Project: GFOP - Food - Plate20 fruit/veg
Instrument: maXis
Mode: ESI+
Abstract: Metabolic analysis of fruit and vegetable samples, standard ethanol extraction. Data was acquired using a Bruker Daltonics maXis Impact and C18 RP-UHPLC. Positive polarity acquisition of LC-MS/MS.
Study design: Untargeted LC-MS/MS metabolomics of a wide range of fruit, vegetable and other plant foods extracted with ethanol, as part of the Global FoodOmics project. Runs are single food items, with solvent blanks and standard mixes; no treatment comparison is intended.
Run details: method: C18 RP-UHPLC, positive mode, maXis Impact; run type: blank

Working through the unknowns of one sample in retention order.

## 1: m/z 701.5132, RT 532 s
# +++ [above 40% of base peak]
575.503 [C37H67O4+ (loss of C2H7O4P)]
# ++ [10-40%]
573.487 [C37H65O4+ (loss of C2H9O4P)] 576.504
# + [below 10%]
95.083 137.134 [C10H17+] 183.040 239.239 [C16H31O+] 263.238 [C18H31O+] 313.269 577.510
ID: Tentatively 1-palmitoyl-2-linoleoyl-glycero-3-phosphoethanol, CCCCCC=CCC=CCCCCCCCC(=O)OC(COC(=O)CCCCCCCCCCCCCCC)COP(=O)(O)OCC or a related isomer (C39H73O8P, [M+H]+). Likely class: Glycerophospholipids.
Chance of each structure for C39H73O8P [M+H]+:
  1-palmitoyl-2-linoleoyl-glycero-3-phosphoethanol, CCCCCC=CCC=CCCCCCCCC(=O)OC(COC(=O)CCCCCCCCCCCCCCC)COP(=O)(O)OCC (55%)
  CCCCCC=CCC=CCCCCCCCC(=O)OCC(COP(=O)(O)OCC)OC(=O)CCCCCCCCCCCCCCC (13%)
  CCCCCC=CCC=CCCCCCCCC(=O)OC(COC(=O)C(C)CCCCCCCCCCCCC)COP(=O)(O)OCC (3%)
  none of these (29%)

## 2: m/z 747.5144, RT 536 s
# +++ [above 40% of base peak]
575.502 [C37H67O4+ (loss of C3H9O6P)] 576.509 [C37H68O4+•]
# ++ [10-40%]
239.237 [C16H31O+] 573.489 [C37H65O4+ (loss of C3H11O6P)] 745.476
# + [below 10%]
263.234 313.274 [C19H37O3+] 337.270 577.518 [C37H69O4+ (loss of C3H7O6P)] 747.504
ID: Best ion formula, uncertain: C40H76O10P+. This scan alone may not settle the call.

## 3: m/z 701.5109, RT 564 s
# +++ [above 40% of base peak]
575.505 [C37H67O4+ (loss of C2H7O4P)] 576.507
# ++ [10-40%]
183.043 [C5H12O5P+] 313.275 [C19H37O3+] 573.487 [C37H65O4+ (loss of C2H9O4P)] 577.509
# + [below 10%]
109.101 [C8H13+] 123.118 239.239 263.236 [C18H31O+]
ID: Tentatively 1-palmitoyl-2-linoleoyl-glycero-3-phosphoethanol, CCCCCC=CCC=CCCCCCCCC(=O)OC(COC(=O)CCCCCCCCCCCCCCC)COP(=O)(O)OCC or a related isomer (C39H73O8P, [M+H]+). Likely class: Glycerophospholipids.
Chance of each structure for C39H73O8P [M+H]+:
  1-palmitoyl-2-linoleoyl-glycero-3-phosphoethanol, CCCCCC=CCC=CCCCCCCCC(=O)OC(COC(=O)CCCCCCCCCCCCCCC)COP(=O)(O)OCC (56%)
  CCCCCC=CCC=CCCCCCCCC(=O)OCC(COP(=O)(O)OCC)OC(=O)CCCCCCCCCCCCCCC (13%)
  CCCCCC=CCC=CCCCCCCCC(=O)OC(COC(=O)C(C)CCCCCCCCCCCCC)COP(=O)(O)OCC (3%)
  none of these (28%)

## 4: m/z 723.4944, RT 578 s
# +++ [above 40% of base peak]
148.997 [C2H7NaO4P+] 549.489 723.493 [C39H73NaO8P+ precursor]
# ++ [10-40%]
550.491 575.503 595.470 597.484 598.488 601.517 [C37H70NaO4+ (loss of C2H3O4P)]
# + [below 10%]
313.277
ID: Best ion formula, uncertain: C39H73NaO8P+.
Chance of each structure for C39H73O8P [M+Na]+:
  1-palmitoyl-2-linoleoyl-glycero-3-phosphoethanol, CCCCCC=CCC=CCCCCCCCC(=O)OC(COC(=O)CCCCCCCCCCCCCCC)COP(=O)(O)OCC (29%)
  CCCCCC=CCC=CCCCCCCCC(=O)OCC(COP(=O)(O)OCC)OC(=O)CCCCCCCCCCCCCCC (10%)
  CCCCCC=CCC=CCCCCCCCC(=O)OC(COC(=O)C(C)CCCCCCCCCCCCC)COP(=O)(O)OCC (8%)
  none of these (53%)

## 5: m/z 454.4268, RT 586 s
# +++ [above 40% of base peak]
138.127 [C9H16N+] 166.122 [C10H16NO+] 184.134 [C10H18NO2+] 270.315 [C18H40N+ (loss of C10H16O3)]
# ++ [10-40%]
268.301 [C18H38N+ (loss of C10H18O3)] 271.319 408.419 [C27H54NO+ (loss of CH2O2)] 409.426 436.411 437.417
ID: Tentatively 10-(octadecylamino)-10-oxodecanoic acid, CCCCCCCCCCCCCCCCCCNC(=O)CCCCCCCCC(=O)O or a related isomer (C28H55NO3, [M+H]+). Likely class: Fatty Acyls.
Chance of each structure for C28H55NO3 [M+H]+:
  10-(octadecylamino)-10-oxodecanoic acid, CCCCCCCCCCCCCCCCCCNC(=O)CCCCCCCCC(=O)O (68%)
  none of these (32%)

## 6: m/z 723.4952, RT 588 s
# +++ [above 40% of base peak]
148.997 [C2H7NaO4P+] 549.488 550.492 723.494 [C39H73NaO8P+ precursor]
# ++ [10-40%]
239.236 [C16H31O+] 575.506 [C37H67O4+ (loss of C2H6NaO4P)] 595.470 597.489 598.490 601.517 [C37H70NaO4+ (loss of C2H3O4P)]
ID: Best ion formula, uncertain: C39H73NaO8P+.
Chance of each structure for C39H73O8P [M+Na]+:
  1-palmitoyl-2-linoleoyl-glycero-3-phosphoethanol, CCCCCC=CCC=CCCCCCCCC(=O)OC(COC(=O)CCCCCCCCCCCCCCC)COP(=O)(O)OCC (29%)
  CCCCCC=CCC=CCCCCCCCC(=O)OCC(COP(=O)(O)OCC)OC(=O)CCCCCCCCCCCCCCC (10%)
  CCCCCC=CCC=CCCCCCCCC(=O)OC(COC(=O)C(C)CCCCCCCCCCCCC)COP(=O)(O)OCC (8%)
  none of these (53%)

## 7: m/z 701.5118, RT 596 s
# +++ [above 40% of base peak]
575.502 [C37H67O4+ (loss of C2H7O4P)] 576.508
# ++ [10-40%]
313.274 [C19H37O3+]
# + [below 10%]
95.085 [C7H11+] 155.006 183.041 [C5H12O5P+] 239.235 263.239 [C18H31O+] 573.494 577.509
ID: Tentatively 1-palmitoyl-2-linoleoyl-glycero-3-phosphoethanol, CCCCCC=CCC=CCCCCCCCC(=O)OC(COC(=O)CCCCCCCCCCCCCCC)COP(=O)(O)OCC or a related isomer (C39H73O8P, [M+H]+). Likely class: Glycerophospholipids.
Chance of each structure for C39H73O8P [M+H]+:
  1-palmitoyl-2-linoleoyl-glycero-3-phosphoethanol, CCCCCC=CCC=CCCCCCCCC(=O)OC(COC(=O)CCCCCCCCCCCCCCC)COP(=O)(O)OCC (56%)
  CCCCCC=CCC=CCCCCCCCC(=O)OCC(COP(=O)(O)OCC)OC(=O)CCCCCCCCCCCCCCC (13%)
  CCCCCC=CCC=CCCCCCCCC(=O)OC(COC(=O)C(C)CCCCCCCCCCCCC)COP(=O)(O)OCC (3%)
  none of these (28%)

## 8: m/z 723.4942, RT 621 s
# +++ [above 40% of base peak]
148.997 [C2H7NaO4P+] 549.488 597.485 723.496 [C39H73NaO8P+ precursor]
# ++ [10-40%]
467.257 550.490 575.502 576.507 598.489 599.501 [C37H68NaO4+ (loss of C2H5O4P)]
ID: Tentatively CCCCCC=CCC=CCCCCCCCC(=O)OCC(COP(=O)(O)OCC)OC(=O)CCCCCCCCCCCCCCC or a related isomer (C39H73O8P, [M+Na]+). Likely class: Glycerophospholipids.
Chance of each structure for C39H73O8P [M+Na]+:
  1-palmitoyl-2-linoleoyl-glycero-3-phosphoethanol, CCCCCC=CCC=CCCCCCCCC(=O)OC(COC(=O)CCCCCCCCCCCCCCC)COP(=O)(O)OCC (30%)
  CCCCCC=CCC=CCCCCCCCC(=O)OCC(COP(=O)(O)OCC)OC(=O)CCCCCCCCCCCCCCC (20%)
  CCCCCC=CCC=CCCCCCCCC(=O)OC(COC(=O)C(C)CCCCCCCCCCCCC)COP(=O)(O)OCC (4%)
  none of these (46%)

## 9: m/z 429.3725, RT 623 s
# +++ [above 40% of base peak]
165.090 [C10H13O2+]
# ++ [10-40%]
149.094 163.116 164.079 177.090 [C11H13O2+] 191.107 [C12H15O2+] 205.121 [C13H17O2+]
# + [below 10%]
166.093 175.109 203.051
ID: Composition C29H49O2+; not identified further. This scan alone may not settle the call.
Chance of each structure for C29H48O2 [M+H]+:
  C=C(C)CCCC(C)CCCC(C)CCCC1(C)CCc2c(C)c(O)c(C)c(C)c2O1 (30%)
  C=C(C)C(CCC(C)CCCC(C)C)CCC1(C)CCc2c(C)c(O)c(C)c(C)c2O1 (3%)
  none of these (67%)

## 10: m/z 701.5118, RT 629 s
# +++ [above 40% of base peak]
575.504 [C37H67O4+ (loss of C2H7O4P)] 576.508
# ++ [10-40%]
313.273 [C19H37O3+] 577.512
# + [below 10%]
95.085 [C7H11+] 109.100 183.040 239.236 [C16H31O+] 263.238 [C18H31O+] 573.486 [C37H65O4+ (loss of C2H9O4P)]
ID: Tentatively 1-palmitoyl-2-linoleoyl-glycero-3-phosphoethanol, CCCCCC=CCC=CCCCCCCCC(=O)OC(COC(=O)CCCCCCCCCCCCCCC)COP(=O)(O)OCC or a related isomer (C39H73O8P, [M+H]+). Likely class: Glycerophospholipids.
Chance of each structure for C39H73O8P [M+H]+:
  1-palmitoyl-2-linoleoyl-glycero-3-phosphoethanol, CCCCCC=CCC=CCCCCCCCC(=O)OC(COC(=O)CCCCCCCCCCCCCCC)COP(=O)(O)OCC (56%)
  CCCCCC=CCC=CCCCCCCCC(=O)OCC(COP(=O)(O)OCC)OC(=O)CCCCCCCCCCCCCCC (13%)
  CCCCCC=CCC=CCCCCCCCC(=O)OC(COC(=O)C(C)CCCCCCCCCCCCC)COP(=O)(O)OCC (3%)
  none of these (28%)

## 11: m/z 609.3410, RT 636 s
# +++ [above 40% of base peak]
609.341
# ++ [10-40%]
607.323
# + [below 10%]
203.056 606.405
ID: Best ion formula, uncertain: C34H50NaO8+.

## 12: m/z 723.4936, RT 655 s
# +++ [above 40% of base peak]
148.997 [C2H7NaO4P+] 597.485 723.494 [C39H73NaO8P+ precursor]
# ++ [10-40%]
467.253 [C23H41NaO6P+] 549.491 [C35H65O4+ (loss of C4H8NaO4P)] 575.503 576.503 598.492 [C37H67NaO4+•] 599.496 721.480
ID: Tentatively CCCCCC=CCC=CCCCCCCCC(=O)OCC(COP(=O)(O)OCC)OC(=O)CCCCCCCCCCCCCCC or a related isomer (C39H73O8P, [M+Na]+). Likely class: Glycerophospholipids.
Chance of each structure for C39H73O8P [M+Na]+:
  1-palmitoyl-2-linoleoyl-glycero-3-phosphoethanol, CCCCCC=CCC=CCCCCCCCC(=O)OC(COC(=O)CCCCCCCCCCCCCCC)COP(=O)(O)OCC (30%)
  CCCCCC=CCC=CCCCCCCCC(=O)OCC(COP(=O)(O)OCC)OC(=O)CCCCCCCCCCCCCCC (20%)
  CCCCCC=CCC=CCCCCCCCC(=O)OC(COC(=O)C(C)CCCCCCCCCCCCC)COP(=O)(O)OCC (4%)
  none of these (46%)

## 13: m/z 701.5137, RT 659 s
# +++ [above 40% of base peak]
575.505 [C37H67O4+ (loss of C2H7O4P)]
# ++ [10-40%]
203.051 313.276 576.506 577.512
# + [below 10%]
245.222 337.274 [C21H37O3+] 573.488 [C37H65O4+ (loss of C2H9O4P)] 698.485 699.476
ID: Tentatively 1-palmitoyl-2-linoleoyl-glycero-3-phosphoethanol, CCCCCC=CCC=CCCCCCCCC(=O)OC(COC(=O)CCCCCCCCCCCCCCC)COP(=O)(O)OCC or a related isomer (C39H73O8P, [M+H]+). Likely class: Glycerophospholipids.
Chance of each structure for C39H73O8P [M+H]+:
  1-palmitoyl-2-linoleoyl-glycero-3-phosphoethanol, CCCCCC=CCC=CCCCCCCCC(=O)OC(COC(=O)CCCCCCCCCCCCCCC)COP(=O)(O)OCC (54%)
  CCCCCC=CCC=CCCCCCCCC(=O)OCC(COP(=O)(O)OCC)OC(=O)CCCCCCCCCCCCCCC (13%)
  CCCCCC=CCC=CCCCCCCCC(=O)OC(COC(=O)C(C)CCCCCCCCCCCCC)COP(=O)(O)OCC (3%)
  none of these (30%)

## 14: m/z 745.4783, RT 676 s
# +++ [above 40% of base peak]
195.003 [C3H9NaO6P+] 745.474 [C41H71NaO8P+ precursor]
# ++ [10-40%]
148.997 [C2H7NaO4P+] 467.253 575.502 743.465
# + [below 10%]
301.207 465.224 571.466 621.477
ID: Best ion formula, uncertain: C41H71NaO8P+.
Chance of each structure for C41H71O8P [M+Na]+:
  CCC=CCC=CCC=CCCCCCCCC(=O)OC(COC(=O)CCCCCCCC=CCC=CCCCCC)COP(=O)(O)OCC (30%)
  CCC=CCC=CCC=CCC=CCC=CCCCC(=O)OC(COC(=O)CCCCCCCCCCCCCCC)COP(=O)(O)OCC (17%)
  none of these (53%)

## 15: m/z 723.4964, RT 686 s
# +++ [above 40% of base peak]
148.997 [C2H7NaO4P+] 575.502 597.487 723.496 [C39H73NaO8P+ precursor]
# ++ [10-40%]
467.253 [C23H41NaO6P+] 595.471 598.486 599.491 721.482
# + [below 10%]
720.494
ID: Tentatively CCCCCC=CCC=CCCCCCCCC(=O)OCC(COP(=O)(O)OCC)OC(=O)CCCCCCCCCCCCCCC or a related isomer (C39H73O8P, [M+Na]+). Likely class: Glycerophospholipids.
Chance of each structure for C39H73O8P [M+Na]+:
  1-palmitoyl-2-linoleoyl-glycero-3-phosphoethanol, CCCCCC=CCC=CCCCCCCCC(=O)OC(COC(=O)CCCCCCCCCCCCCCC)COP(=O)(O)OCC (30%)
  CCCCCC=CCC=CCCCCCCCC(=O)OCC(COP(=O)(O)OCC)OC(=O)CCCCCCCCCCCCCCC (20%)
  CCCCCC=CCC=CCCCCCCCC(=O)OC(COC(=O)C(C)CCCCCCCCCCCCC)COP(=O)(O)OCC (4%)
  none of these (46%)

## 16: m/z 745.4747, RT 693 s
# +++ [above 40% of base peak]
745.478 [C41H71NaO8P+ precursor]
# ++ [10-40%]
148.997 [C2H7NaO4P+] 195.003 [C3H9NaO6P+] 467.252 [C23H41NaO6P+] 743.481
# + [below 10%]
170.981 [C4H5NaO4P+] 301.215 489.241 [C25H39NaO6P+] 601.527 742.529
ID: Best ion formula, uncertain: C41H71NaO8P+. This scan alone may not settle the call.
Chance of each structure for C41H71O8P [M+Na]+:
  CCC=CCC=CCC=CCCCCCCCC(=O)OC(COC(=O)CCCCCCCC=CCC=CCCCCC)COP(=O)(O)OCC (26%)
  none of these (74%)

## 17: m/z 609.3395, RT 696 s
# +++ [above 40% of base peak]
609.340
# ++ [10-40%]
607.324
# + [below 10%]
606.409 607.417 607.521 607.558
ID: Best ion formula, uncertain: C34H50NaO8+.

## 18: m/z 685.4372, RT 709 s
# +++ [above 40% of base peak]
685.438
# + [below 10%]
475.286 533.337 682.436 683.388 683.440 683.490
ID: Best ion formula, uncertain: C42H63NaO4P+. Another ion of the same compound would help confirm this.

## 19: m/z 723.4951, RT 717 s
# +++ [above 40% of base peak]
148.997 [C2H7NaO4P+] 575.504 597.487 723.492 [C39H73NaO8P+ precursor]
# ++ [10-40%]
467.249 576.504 598.484 685.439 720.510 721.479
ID: Tentatively CCCCCC=CCC=CCCCCCCCC(=O)OCC(COP(=O)(O)OCC)OC(=O)CCCCCCCCCCCCCCC or a related isomer (C39H73O8P, [M+Na]+). Likely class: Glycerophospholipids.
Chance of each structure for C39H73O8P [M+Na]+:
  1-palmitoyl-2-linoleoyl-glycero-3-phosphoethanol, CCCCCC=CCC=CCCCCCCCC(=O)OC(COC(=O)CCCCCCCCCCCCCCC)COP(=O)(O)OCC (30%)
  CCCCCC=CCC=CCCCCCCCC(=O)OCC(COP(=O)(O)OCC)OC(=O)CCCCCCCCCCCCCCC (20%)
  CCCCCC=CCC=CCCCCCCCC(=O)OC(COC(=O)C(C)CCCCCCCCCCCCC)COP(=O)(O)OCC (4%)
  none of these (46%)

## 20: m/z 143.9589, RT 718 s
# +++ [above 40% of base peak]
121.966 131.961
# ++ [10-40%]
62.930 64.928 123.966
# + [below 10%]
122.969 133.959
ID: Likely inorganic or metal-containing ion.

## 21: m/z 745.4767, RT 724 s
# +++ [above 40% of base peak]
745.475 [C41H71NaO8P+ precursor]
# ++ [10-40%]
148.997 [C2H7NaO4P+] 195.003 [C3H9NaO6P+] 743.458
# + [below 10%]
170.980 467.252 489.236 [C25H39NaO6P+] 609.355 623.493 743.022
ID: Best ion formula, uncertain: C41H71NaO8P+.
Chance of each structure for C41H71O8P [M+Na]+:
  CCC=CCC=CCC=CCCCCCCCC(=O)OC(COC(=O)CCCCCCCC=CCC=CCCCCC)COP(=O)(O)OCC (30%)
  CCC=CCC=CCC=CCC=CCC=CCCCC(=O)OC(COC(=O)CCCCCCCCCCCCCCC)COP(=O)(O)OCC (17%)
  none of these (53%)

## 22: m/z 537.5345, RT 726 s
# +++ [above 40% of base peak]
282.279 [C18H36NO+]
# ++ [10-40%]
281.293 [C18H37N2+] 283.283 299.306 [C18H39N2O+]
# + [below 10%]
203.051 284.292 426.798 534.366 535.371 537.540 [C34H69N2O2+ precursor]
ID: Tentatively N-[2-(hexadecanoylamino)ethyl]hexadecanamide, CCCCCCCCCCCCCCCC(=O)NCCNC(=O)CCCCCCCCCCCCCCC or a related isomer (C34H68N2O2, [M+H]+). Likely class: Fatty Acyls.
Chance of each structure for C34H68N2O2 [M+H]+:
  N-[2-(hexadecanoylamino)ethyl]hexadecanamide, CCCCCCCCCCCCCCCC(=O)NCCNC(=O)CCCCCCCCCCCCCCC (67%)
  none of these (33%)

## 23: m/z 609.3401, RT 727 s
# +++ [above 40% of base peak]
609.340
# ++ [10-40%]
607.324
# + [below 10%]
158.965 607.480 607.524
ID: Best ion formula, uncertain: C34H50NaO8+. This scan alone may not settle the call.

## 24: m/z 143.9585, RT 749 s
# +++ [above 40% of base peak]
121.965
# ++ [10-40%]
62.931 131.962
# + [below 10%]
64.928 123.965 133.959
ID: Likely inorganic or metal-containing ion.

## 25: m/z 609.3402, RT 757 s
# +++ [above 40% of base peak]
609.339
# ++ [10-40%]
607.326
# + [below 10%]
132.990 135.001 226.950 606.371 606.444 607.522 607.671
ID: Best ion formula, uncertain: C34H50NaO8+. This scan alone may not settle the call.

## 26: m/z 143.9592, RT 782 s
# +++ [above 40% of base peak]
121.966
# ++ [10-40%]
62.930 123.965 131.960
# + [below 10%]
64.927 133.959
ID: Likely inorganic or metal-containing ion.

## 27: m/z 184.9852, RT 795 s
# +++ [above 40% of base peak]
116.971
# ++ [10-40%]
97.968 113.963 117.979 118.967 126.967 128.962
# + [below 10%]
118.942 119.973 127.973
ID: Likely inorganic or metal-containing ion.

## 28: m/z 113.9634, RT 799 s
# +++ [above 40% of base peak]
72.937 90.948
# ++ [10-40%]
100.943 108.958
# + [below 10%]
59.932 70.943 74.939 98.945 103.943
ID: Likely inorganic or metal-containing ion.

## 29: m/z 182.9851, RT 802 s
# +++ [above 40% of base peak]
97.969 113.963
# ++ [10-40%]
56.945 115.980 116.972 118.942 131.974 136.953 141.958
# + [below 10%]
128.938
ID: Likely inorganic or metal-containing ion.
